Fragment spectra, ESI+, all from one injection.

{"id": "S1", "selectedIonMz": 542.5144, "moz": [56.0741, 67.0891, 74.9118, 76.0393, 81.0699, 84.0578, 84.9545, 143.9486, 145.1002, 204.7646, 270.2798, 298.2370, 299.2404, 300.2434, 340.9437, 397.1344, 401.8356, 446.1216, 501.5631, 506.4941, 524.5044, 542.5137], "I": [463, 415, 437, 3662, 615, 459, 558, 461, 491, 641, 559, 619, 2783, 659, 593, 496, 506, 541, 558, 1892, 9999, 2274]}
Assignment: Neutral losses: H2O to 524.5044. C33H68NO4+; most likely C33H67NO4 as [M+H]+. No structure assigned. (p = 0.72). Observed at 8.2 min.

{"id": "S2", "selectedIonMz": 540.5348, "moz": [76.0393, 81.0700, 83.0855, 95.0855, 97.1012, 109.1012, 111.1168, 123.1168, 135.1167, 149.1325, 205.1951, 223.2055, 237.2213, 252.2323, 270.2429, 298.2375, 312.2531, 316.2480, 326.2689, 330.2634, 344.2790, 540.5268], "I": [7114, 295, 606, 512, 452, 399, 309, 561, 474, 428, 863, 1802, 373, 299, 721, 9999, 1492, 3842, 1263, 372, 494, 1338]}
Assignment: Reads as inorganic or metal-containing ion. A better scan would help confirm this. (p = 0.71). Observed at 8.2 min.

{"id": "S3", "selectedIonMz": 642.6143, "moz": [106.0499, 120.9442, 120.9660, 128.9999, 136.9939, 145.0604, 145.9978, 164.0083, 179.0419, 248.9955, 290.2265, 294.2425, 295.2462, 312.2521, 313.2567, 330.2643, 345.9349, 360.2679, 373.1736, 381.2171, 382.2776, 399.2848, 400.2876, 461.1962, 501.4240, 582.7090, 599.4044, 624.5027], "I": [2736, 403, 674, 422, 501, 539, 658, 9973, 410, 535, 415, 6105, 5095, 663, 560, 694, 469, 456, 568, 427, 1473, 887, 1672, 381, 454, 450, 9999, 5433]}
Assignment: Low-mass fragments fit 145.0604 C5H9N2O3+, 106.0499 C3H8NO3+. Observed at 8.2 min.

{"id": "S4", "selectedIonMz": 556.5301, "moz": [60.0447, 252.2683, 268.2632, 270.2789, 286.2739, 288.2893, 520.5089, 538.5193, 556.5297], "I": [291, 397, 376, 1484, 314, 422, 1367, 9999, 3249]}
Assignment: Neutral losses: H2O to 538.5193, 2 H2O to 520.5089. C34H70NO4+; most likely C34H69NO4 as [M+H]+. No structure assigned. (p = 0.95). Observed at 8.2 min.

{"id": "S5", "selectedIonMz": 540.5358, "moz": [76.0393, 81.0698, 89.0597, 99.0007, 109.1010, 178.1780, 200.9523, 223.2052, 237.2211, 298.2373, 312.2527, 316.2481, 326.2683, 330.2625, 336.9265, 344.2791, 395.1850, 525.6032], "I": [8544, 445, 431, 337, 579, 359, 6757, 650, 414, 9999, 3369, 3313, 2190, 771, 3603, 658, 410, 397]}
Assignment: Low-mass fragments fit 109.1010 C8H13+, 76.0393 C2H6NO2+. Observed at 8.2 min.

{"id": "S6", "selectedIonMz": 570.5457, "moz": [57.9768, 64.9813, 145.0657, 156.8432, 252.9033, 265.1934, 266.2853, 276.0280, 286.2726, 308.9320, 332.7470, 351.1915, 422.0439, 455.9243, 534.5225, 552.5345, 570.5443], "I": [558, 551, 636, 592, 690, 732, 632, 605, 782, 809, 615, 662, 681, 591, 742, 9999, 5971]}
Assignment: Neutral losses: H2O to 552.5345. C35H72NO4+; most likely C35H71NO4 as [M+H]+. No structure assigned. Likely class: Sphingolipids. (p = 0.97). Observed at 8.3 min.

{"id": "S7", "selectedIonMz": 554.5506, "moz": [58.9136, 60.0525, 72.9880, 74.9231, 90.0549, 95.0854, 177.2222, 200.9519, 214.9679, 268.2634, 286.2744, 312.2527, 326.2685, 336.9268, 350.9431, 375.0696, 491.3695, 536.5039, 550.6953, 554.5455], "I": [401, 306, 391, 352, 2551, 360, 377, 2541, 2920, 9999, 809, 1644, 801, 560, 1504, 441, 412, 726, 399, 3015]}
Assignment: Low-mass fragments fit 90.0549 C3H8NO2+. Ranked ion formulas (unconfirmed): C35H72NO3+ 0.19. Observed at 8.3 min.

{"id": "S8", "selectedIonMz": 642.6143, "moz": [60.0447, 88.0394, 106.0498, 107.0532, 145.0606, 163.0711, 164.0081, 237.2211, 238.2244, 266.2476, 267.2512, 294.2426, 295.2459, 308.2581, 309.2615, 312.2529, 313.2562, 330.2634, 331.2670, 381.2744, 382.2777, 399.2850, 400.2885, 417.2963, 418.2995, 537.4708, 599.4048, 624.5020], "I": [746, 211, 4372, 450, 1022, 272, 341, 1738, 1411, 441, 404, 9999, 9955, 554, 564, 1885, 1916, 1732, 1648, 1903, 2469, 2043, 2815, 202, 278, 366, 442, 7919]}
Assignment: Low-mass fragments fit 145.0606 C5H9N2O3+, 106.0498 C3H8NO3+, 60.0447 C2H6NO+. Observed at 8.3 min.

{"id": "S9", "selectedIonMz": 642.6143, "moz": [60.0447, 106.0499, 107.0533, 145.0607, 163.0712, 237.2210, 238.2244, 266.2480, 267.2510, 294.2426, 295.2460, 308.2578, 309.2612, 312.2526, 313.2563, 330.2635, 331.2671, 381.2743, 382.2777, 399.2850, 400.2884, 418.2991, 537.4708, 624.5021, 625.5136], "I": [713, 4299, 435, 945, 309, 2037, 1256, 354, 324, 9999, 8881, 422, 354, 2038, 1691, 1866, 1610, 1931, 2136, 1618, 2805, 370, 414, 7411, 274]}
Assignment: Low-mass fragments fit 145.0607 C5H9N2O3+, 106.0499 C3H8NO3+, 60.0447 C2H6NO+. Observed at 8.4 min.

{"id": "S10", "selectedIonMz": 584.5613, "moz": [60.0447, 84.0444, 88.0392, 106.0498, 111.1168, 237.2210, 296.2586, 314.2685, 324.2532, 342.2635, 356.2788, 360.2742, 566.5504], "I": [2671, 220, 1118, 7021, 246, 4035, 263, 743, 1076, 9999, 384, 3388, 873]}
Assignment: Ion formula C36H74NO4+; adduct and structure open. A better scan would help confirm this. (p = 0.95). Observed at 8.4 min.

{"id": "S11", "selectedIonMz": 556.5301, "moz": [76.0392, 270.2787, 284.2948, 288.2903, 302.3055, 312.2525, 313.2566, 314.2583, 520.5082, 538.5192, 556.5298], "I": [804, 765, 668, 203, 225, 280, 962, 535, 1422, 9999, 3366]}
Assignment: Neutral losses: H2O to 538.5192, 2 H2O to 520.5082. C34H70NO4+; most likely C34H69NO4 as [M+H]+. No structure assigned. Likely class: Sphingolipids. (p = 0.98). Observed at 8.4 min.

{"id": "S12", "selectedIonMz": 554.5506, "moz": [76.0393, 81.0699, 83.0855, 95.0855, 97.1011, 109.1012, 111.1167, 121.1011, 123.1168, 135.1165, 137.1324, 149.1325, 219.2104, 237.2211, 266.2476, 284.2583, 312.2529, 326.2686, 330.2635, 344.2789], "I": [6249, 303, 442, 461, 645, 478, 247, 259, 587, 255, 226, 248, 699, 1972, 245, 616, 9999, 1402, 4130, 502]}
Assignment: Low-mass fragments fit 123.1168 C9H15+, 97.1011 C7H13+, 76.0393 C2H6NO2+. Observed at 8.4 min.

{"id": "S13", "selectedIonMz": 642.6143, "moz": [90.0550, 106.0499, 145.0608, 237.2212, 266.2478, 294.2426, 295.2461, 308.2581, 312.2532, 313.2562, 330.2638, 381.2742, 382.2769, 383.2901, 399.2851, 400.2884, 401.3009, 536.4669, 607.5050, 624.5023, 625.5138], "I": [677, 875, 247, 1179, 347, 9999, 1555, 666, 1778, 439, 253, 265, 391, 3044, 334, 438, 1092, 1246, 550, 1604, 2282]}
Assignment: Low-mass fragments fit 106.0499 C3H8NO3+, 90.0550 C3H8NO2+. Observed at 8.4 min.

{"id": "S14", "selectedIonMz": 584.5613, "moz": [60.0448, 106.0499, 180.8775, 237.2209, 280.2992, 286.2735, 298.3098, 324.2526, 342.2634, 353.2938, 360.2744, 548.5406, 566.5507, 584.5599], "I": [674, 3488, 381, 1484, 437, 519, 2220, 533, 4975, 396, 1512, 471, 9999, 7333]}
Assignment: Neutral losses: H2O to 566.5507. C36H74NO4+; most likely C36H73NO4 as [M+H]+. No structure assigned. Likely class: Sphingolipids. (p = 0.96). Observed at 8.4 min.

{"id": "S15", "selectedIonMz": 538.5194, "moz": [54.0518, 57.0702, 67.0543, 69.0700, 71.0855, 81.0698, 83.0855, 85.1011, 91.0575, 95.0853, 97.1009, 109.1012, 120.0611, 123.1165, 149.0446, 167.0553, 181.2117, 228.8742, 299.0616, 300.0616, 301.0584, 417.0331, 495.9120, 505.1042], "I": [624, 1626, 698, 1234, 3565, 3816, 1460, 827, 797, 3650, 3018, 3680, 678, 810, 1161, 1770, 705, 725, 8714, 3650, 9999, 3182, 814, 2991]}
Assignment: Ion formula C34H68NO3+; adduct and structure open. Another ion of the same compound would help confirm this. Observed at 8.5 min.

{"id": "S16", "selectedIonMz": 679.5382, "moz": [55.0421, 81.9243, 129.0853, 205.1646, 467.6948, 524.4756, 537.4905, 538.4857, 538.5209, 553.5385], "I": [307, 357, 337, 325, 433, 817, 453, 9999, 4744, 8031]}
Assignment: Best ion formula, uncertain: C36H76N2O7P+. A better scan would help confirm this. Observed at 8.5 min.

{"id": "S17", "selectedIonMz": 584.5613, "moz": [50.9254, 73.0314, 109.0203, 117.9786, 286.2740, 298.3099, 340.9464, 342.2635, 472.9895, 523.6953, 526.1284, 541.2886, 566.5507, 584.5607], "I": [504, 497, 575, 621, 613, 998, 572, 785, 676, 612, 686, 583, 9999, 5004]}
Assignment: Neutral losses: H2O to 566.5507. Likely the lipid Cer 36:0;O3 (C36H73NO4, [M+H]+). (p = 0.79). Observed at 8.5 min.

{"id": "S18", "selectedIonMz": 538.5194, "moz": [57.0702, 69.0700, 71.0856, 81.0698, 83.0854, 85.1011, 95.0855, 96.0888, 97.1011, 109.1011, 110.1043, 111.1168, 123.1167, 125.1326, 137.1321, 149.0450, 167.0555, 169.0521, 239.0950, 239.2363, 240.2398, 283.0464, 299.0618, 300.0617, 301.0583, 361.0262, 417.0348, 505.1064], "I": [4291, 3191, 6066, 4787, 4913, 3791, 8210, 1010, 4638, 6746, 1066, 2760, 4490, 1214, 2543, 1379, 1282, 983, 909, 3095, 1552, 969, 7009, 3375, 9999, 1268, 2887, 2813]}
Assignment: Best ion formula, uncertain: C34H68NO3+. Another ion of the same compound would help confirm this. (p = 0.87). Observed at 8.5 min.

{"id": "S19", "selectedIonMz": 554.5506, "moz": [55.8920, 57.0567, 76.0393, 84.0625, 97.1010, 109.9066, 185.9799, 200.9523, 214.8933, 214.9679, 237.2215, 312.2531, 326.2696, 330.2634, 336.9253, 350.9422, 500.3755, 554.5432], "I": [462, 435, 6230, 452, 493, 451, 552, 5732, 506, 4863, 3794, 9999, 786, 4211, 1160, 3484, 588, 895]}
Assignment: Ion formula C35H72NO3+; adduct and structure open. A better scan would help confirm this. Much of the strong signal is not assigned to this ion. Observed at 8.5 min.

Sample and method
Organism listed for the study: Bacteroidetes
MS platform: Q Exactive
Preparation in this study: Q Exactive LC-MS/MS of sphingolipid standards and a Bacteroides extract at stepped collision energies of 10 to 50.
Sample: genotype: wild type; method: MS/MS collision energy 20
Study: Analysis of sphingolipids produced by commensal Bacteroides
